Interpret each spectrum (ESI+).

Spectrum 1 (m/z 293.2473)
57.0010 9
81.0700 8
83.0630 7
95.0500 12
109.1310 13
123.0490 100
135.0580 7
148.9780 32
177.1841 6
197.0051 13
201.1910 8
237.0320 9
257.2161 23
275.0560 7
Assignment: The ion is C19H33O2+. This scan alone may not settle the call. Much of the strong signal is not assigned to this ion. Eluted at 15.0 min.

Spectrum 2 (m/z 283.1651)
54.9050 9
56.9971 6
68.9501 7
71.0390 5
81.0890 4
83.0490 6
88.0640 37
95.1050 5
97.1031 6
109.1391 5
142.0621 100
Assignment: Tentative composition C14H23N2O4+. This scan alone may not settle the call. Eluted at 15.0 min.
Assigned peaks: 56.9971 = C2HO2+ | 83.0490 = C5H7O+
Chance of each structure for C7H11NO2 [2M+H]+: 1-morpholin-4-ylprop-2-en-1-one, C=CC(=O)N1CCOCC1 24% | none of these 76%

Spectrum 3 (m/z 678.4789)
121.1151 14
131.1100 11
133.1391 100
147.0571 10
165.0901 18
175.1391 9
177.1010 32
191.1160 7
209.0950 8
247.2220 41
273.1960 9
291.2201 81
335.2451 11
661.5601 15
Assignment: The ion is C35H68NO11+. This scan alone may not settle the call. Much of the strong signal is not assigned to this ion. Eluted at 15.0 min.

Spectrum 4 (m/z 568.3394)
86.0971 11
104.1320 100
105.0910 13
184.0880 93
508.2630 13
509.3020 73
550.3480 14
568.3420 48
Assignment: Tentative composition C30H51NO7P+. This scan alone may not settle the call. Eluted at 15.0 min.
Assigned peaks: 86.0971 = C5H12N+ | 105.0910 = C5H13O2+ | 509.3020 = C28H46O6P+ (loss of C2H5NO) | 568.3420 = precursor

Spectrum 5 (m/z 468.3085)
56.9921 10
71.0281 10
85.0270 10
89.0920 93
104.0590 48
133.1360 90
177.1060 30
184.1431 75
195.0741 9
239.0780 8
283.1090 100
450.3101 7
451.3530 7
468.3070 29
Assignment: Tentative composition C22H47NO7P+. This scan alone may not settle the call. Much of the strong signal is not assigned to this ion. Eluted at 15.0 min.

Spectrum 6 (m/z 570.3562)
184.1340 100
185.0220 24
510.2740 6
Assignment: The ion is C30H53NO7P+. This scan alone may not settle the call. Eluted at 15.0 min.

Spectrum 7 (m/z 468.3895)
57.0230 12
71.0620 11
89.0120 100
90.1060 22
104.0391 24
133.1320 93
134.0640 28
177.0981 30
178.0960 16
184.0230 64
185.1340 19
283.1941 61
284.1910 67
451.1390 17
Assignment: Tentative composition C24H54NO7+. This scan alone may not settle the call. Much of the strong signal is not assigned to this ion. Eluted at 15.0 min.

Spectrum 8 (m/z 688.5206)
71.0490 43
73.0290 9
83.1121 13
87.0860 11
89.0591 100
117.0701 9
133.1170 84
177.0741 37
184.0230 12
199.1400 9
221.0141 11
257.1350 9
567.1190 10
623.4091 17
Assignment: Tentative composition C34H74NO12+. Eluted at 15.0 min.
Assigned peaks: 71.0490 = C4H7O+ | 73.0290 = C3H5O2+ | 89.0591 = C4H9O2+ | 117.0701 = C9H9+ | 184.0230 = C7H6NO5+ | 221.0141 = C3H9O11+

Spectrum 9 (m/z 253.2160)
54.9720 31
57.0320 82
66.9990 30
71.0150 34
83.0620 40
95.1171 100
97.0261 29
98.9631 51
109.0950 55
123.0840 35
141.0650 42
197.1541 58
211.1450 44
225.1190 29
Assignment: Tentative composition C16H29O2+. Much of the strong signal is not assigned to this ion. Eluted at 15.1 min.

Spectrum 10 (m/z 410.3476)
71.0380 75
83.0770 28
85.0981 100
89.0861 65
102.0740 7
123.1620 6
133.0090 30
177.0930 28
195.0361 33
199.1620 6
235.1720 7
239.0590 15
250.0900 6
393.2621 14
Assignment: The ion is C21H48NO6+. This scan alone may not settle the call. Much of the strong signal is not assigned to this ion. Eluted at 15.0 min.

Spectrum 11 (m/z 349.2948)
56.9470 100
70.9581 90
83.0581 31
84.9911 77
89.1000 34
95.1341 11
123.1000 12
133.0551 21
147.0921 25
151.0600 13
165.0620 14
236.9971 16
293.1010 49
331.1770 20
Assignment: The ion is C19H41O5+. This scan alone may not settle the call. Much of the strong signal is not assigned to this ion. Eluted at 15.0 min.

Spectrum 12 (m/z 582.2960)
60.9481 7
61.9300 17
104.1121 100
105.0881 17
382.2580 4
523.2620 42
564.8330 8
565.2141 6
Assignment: Tentative composition C28H50KNO7P+. Another ion of the same compound would help confirm this. Much of the strong signal is not assigned to this ion. Eluted at 15.0 min.

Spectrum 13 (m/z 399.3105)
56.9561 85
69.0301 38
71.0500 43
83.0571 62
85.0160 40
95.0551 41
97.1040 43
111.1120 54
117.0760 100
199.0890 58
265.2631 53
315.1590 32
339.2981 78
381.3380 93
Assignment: The ion is C23H43O5+. This scan alone may not settle the call. Much of the strong signal is not assigned to this ion. Eluted at 15.0 min.

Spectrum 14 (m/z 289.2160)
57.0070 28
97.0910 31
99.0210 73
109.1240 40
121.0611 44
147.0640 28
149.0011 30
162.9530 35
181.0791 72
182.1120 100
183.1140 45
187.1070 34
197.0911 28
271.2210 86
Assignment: Formula: undetermined. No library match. Eluted at 15.0 min.

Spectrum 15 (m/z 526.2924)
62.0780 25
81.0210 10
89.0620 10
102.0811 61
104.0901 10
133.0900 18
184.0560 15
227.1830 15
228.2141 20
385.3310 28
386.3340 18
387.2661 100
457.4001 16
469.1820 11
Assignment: Tentative composition C27H45NO7P+. This scan alone may not settle the call. Much of the strong signal is not assigned to this ion. Eluted at 15.0 min.

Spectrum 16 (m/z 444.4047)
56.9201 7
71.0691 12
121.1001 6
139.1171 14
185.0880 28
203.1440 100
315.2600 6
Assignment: Tentative composition C26H54NO4+. Another ion of the same compound would help confirm this. Eluted at 15.0 min.

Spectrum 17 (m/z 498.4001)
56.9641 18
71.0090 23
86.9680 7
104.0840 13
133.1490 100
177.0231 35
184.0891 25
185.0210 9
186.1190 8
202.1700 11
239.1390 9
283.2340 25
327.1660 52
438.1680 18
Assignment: The ion is C25H56NO8+. This scan alone may not settle the call. Much of the strong signal is not assigned to this ion. Eluted at 15.0 min.

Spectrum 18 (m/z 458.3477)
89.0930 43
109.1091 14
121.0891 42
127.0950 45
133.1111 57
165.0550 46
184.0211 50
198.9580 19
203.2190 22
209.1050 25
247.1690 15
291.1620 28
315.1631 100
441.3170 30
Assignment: The ion is C25H48NO6+. This scan alone may not settle the call. Much of the strong signal is not assigned to this ion. Eluted at 15.0 min.

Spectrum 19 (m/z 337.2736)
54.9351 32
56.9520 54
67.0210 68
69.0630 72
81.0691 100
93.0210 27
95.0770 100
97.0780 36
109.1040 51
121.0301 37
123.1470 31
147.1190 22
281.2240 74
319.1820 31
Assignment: Tentative composition C21H37O3+. Much of the strong signal is not assigned to this ion. Eluted at 15.0 min.

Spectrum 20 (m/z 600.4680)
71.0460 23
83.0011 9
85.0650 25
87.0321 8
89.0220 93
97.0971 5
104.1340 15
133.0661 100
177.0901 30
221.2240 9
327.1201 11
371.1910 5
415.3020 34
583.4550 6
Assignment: Tentative composition C30H66NO10+. This scan alone may not settle the call. Eluted at 15.0 min.

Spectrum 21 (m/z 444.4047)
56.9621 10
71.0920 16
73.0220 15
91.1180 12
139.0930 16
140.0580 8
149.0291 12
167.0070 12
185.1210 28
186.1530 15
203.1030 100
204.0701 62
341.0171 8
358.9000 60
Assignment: Tentative composition C26H54NO4+. Much of the strong signal is not assigned to this ion. Eluted at 15.0 min.

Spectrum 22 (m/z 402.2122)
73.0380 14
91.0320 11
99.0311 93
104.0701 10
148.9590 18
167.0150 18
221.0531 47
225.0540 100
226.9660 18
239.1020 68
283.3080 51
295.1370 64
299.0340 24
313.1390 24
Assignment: Reads as siloxane background ion. This scan alone may not settle the call. Eluted at 15.0 min.

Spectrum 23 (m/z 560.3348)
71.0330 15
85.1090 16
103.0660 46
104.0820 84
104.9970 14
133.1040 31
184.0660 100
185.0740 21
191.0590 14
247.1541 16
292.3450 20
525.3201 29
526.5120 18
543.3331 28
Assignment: The ion is C28H51NO8P+. This scan alone may not settle the call. Eluted at 15.0 min.

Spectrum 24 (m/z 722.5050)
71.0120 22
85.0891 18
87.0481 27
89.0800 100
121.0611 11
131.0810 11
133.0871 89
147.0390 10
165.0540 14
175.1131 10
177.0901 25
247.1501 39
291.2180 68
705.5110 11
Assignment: The ion is C37H72NO12+. This scan alone may not settle the call. Eluted at 15.0 min.

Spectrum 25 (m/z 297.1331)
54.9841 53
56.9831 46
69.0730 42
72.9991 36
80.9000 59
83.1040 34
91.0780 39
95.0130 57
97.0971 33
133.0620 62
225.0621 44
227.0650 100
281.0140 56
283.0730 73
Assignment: Formula: undetermined. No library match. Eluted at 15.0 min.

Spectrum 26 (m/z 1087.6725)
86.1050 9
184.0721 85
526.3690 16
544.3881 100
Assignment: The ion is C56H101N2O14P2+. This scan alone may not settle the call. Much of the strong signal is not assigned to this ion. Eluted at 15.0 min.

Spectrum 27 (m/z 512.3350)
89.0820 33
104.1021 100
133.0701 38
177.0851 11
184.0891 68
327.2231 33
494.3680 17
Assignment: Tentative composition C24H51NO8P+. Eluted at 15.0 min.

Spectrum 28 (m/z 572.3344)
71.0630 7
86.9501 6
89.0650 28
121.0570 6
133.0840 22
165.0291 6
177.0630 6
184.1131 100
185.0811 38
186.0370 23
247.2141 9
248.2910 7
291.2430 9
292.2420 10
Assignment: Tentative composition C29H51NO8P+. Another ion of the same compound would help confirm this. Eluted at 15.0 min.

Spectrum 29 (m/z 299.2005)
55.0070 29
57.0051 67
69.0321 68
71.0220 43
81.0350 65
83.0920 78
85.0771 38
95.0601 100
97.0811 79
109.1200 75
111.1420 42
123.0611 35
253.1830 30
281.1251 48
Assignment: Formula: undetermined. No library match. Eluted at 15.0 min.

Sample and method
Organism: Homo sapiens
Instrument: Orbitrap Eclipse
Material: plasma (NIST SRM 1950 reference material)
Method: MS/MS in quadrupole linear ion trap
Project: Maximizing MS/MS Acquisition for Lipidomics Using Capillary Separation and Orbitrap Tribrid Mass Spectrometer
